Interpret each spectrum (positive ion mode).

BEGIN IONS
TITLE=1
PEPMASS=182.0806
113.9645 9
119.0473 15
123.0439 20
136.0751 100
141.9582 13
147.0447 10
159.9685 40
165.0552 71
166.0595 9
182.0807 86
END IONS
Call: Ion formula C9H12NO3+; adduct and structure open. A better scan would help confirm this. RT = 0.4 min

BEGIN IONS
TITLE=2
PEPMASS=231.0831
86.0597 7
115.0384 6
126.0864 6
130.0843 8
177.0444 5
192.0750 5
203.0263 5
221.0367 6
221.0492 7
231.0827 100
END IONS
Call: Tentative composition C8H16NaO6+. Another ion of the same compound would help confirm this. RT = 0.3 min

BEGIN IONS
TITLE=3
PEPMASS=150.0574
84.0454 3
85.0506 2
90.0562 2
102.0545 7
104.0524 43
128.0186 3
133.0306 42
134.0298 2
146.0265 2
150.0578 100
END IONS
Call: Tentatively Methionine, CSCCC(N)C(=O)O (C5H11NO2S, [M+H]+). A better scan would help confirm this. RT = 0.3 min.
Possible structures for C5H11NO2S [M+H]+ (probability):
0.65 Methionine, CSCCC(N)C(=O)O
0.35 something else
Assigned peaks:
102.0545 C4H8NO2+
104.0524 C4H10NS+
133.0306 C5H9O2S+
150.0578 precursor

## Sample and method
Sample origin: Mus musculus
Acquired on: maXis
Treatment: saline control
Material: feces
Project: CalTech murine model autism study
